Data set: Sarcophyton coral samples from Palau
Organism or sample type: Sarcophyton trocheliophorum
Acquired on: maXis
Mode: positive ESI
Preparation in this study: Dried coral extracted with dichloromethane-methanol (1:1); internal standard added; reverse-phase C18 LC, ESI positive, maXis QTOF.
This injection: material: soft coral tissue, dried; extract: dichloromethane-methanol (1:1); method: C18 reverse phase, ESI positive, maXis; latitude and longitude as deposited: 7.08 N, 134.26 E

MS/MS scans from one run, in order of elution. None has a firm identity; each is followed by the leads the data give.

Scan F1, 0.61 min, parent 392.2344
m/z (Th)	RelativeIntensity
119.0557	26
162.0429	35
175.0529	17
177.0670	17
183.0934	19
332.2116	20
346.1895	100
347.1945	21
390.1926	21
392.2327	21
Neutral losses: C2H4O2 to 332.2116.

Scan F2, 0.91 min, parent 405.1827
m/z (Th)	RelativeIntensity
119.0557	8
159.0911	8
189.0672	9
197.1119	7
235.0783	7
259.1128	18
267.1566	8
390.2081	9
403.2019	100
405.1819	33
Best ion formula, uncertain: C24H25N2O4+. This scan alone may not settle the call. Much of the strong signal is not assigned to this ion.

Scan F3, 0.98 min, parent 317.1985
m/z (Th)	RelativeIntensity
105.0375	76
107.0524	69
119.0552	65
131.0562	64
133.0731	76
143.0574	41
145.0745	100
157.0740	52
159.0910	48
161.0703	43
No confident match or formula.

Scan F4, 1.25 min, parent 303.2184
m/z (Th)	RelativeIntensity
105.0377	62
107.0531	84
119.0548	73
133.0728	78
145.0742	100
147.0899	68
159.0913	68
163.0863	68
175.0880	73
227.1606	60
No annotation.

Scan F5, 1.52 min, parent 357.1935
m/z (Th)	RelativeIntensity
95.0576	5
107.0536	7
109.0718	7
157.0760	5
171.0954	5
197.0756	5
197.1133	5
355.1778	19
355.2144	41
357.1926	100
Low-mass fragments fit 157.0760 C10H9N2+.

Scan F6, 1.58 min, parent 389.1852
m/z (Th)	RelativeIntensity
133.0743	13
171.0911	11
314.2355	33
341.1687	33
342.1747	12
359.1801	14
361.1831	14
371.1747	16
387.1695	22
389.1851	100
Best ion formula, uncertain: C19H26ClN6O+. This scan alone may not settle the call.

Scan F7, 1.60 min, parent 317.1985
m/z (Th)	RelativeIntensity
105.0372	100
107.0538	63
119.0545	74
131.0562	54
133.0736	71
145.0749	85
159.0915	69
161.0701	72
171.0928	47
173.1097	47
Not annotated.

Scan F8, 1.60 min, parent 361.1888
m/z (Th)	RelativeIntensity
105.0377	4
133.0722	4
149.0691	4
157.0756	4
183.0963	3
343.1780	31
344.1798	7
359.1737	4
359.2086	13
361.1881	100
Best ion formula, uncertain: C21H26N2NaO2+. (p = 0.51).
Peaks: 149.0691: C6H10N2NaO+; 157.0756: C10H9N2+; 343.1780: C21H24N2NaO+ (loss of H2O); 361.1881: C21H26N2NaO2+ precursor

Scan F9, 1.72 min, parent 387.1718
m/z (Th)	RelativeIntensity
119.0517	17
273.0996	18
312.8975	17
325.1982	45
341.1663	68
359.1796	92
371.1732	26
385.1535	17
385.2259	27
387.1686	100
Best ion formula, uncertain: C24H23N2O3+. This scan alone may not settle the call.

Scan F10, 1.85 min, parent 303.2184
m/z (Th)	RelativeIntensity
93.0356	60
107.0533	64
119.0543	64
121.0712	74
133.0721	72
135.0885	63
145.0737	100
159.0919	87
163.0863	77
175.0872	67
No confident match or formula.

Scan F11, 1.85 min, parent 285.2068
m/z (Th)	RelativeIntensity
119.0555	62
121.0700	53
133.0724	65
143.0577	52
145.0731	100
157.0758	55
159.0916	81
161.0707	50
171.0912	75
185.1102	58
Low-mass fragments fit 171.0912 C11H11N2+, 157.0758 C10H9N2+.

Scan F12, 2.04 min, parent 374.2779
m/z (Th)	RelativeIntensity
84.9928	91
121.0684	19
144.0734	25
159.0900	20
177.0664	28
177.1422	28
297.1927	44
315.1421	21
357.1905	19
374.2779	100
No confident match or formula.

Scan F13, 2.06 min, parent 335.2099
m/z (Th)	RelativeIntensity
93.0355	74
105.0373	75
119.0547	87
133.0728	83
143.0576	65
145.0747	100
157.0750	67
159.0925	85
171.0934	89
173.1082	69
Unknown.

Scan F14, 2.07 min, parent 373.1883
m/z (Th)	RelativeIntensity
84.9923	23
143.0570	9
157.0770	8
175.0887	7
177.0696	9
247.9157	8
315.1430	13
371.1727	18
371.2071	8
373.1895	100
Unknown.

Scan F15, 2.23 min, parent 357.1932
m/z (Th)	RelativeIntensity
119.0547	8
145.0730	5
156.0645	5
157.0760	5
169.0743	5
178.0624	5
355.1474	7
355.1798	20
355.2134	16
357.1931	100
Low-mass fragments fit 157.0760 C10H9N2+.

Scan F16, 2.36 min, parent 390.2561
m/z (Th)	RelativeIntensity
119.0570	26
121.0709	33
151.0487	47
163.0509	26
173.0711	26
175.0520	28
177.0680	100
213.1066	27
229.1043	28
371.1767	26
No annotation.

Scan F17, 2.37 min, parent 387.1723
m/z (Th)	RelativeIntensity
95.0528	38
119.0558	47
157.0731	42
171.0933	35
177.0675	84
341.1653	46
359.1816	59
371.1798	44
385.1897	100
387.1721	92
Neutral losses: CH2O2 to 341.1653.

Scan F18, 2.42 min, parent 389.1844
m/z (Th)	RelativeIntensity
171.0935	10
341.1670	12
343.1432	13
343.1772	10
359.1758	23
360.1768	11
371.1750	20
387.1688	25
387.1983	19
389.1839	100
Neutral losses: CH2O2 to 343.1772.

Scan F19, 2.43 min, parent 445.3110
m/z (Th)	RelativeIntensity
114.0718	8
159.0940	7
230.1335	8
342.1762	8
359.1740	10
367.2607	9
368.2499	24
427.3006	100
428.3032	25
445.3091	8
Best ion formula, uncertain: C31H41O2+. (p = 0.57).
Peaks: 368.2499: C28H32+•; 427.3006: C31H39O+ (loss of H2O); 445.3091: C31H41O2+ precursor

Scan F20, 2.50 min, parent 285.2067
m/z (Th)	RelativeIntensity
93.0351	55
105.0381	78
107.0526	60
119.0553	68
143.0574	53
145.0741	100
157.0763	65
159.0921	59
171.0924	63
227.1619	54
Low-mass fragments fit 157.0763 C10H9N2+.

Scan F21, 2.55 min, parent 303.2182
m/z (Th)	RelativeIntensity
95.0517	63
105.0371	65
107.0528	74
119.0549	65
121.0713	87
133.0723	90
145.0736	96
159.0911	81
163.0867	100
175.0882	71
Not annotated.

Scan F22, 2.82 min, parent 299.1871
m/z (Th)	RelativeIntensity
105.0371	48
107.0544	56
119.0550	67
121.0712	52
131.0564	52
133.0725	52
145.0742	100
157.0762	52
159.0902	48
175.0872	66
Low-mass fragments fit 157.0762 C10H9N2+.

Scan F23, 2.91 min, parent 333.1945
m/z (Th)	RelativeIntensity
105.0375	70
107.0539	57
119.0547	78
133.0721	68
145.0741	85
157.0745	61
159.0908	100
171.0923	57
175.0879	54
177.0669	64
Low-mass fragments fit 171.0923 C11H11N2+.

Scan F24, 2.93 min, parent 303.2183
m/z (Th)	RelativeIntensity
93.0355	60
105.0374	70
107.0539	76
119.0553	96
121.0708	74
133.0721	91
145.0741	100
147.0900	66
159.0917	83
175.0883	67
No annotation.

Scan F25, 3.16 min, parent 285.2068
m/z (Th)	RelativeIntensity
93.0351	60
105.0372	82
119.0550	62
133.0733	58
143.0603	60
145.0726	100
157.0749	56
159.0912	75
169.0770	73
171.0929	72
Low-mass fragments fit 143.0603 C9H7N2+.

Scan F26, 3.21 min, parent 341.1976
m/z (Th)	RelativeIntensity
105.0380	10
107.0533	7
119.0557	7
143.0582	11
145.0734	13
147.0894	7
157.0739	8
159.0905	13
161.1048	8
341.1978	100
Unknown.

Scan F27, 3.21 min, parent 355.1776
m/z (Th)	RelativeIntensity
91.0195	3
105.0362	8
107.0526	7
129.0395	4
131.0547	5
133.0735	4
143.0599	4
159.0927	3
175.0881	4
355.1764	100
Low-mass fragments fit 143.0599 C9H7N2+.

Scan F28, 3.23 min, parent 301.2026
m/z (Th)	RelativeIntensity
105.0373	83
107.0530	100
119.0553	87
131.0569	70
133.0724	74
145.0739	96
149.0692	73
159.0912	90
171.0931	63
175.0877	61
Unknown.

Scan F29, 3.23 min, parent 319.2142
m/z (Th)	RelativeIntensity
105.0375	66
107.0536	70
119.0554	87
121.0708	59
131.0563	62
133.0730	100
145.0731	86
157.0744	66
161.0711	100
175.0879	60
Unknown.

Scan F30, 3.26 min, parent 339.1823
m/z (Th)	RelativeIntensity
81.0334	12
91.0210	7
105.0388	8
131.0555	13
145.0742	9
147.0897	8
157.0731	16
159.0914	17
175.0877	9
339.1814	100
Best ion formula, uncertain: C19H23N4O2+.

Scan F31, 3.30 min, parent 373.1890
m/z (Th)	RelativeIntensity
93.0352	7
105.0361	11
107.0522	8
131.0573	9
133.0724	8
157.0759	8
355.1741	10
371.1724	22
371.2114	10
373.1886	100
Low-mass fragments fit 157.0759 C10H9N2+.

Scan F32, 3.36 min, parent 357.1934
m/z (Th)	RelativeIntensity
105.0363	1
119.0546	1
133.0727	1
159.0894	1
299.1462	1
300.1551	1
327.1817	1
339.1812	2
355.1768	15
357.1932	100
Formula candidates: C19H25N4O3+ (score 0.34, explains 57%). Neutral losses: H2O to 339.1812.

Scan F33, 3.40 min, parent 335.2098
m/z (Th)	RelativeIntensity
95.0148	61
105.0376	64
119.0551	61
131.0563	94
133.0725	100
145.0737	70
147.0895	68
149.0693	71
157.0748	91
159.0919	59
Unassigned.

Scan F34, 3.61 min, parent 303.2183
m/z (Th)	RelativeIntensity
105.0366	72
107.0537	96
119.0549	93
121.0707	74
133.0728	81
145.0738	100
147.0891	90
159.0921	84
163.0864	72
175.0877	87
No annotation.
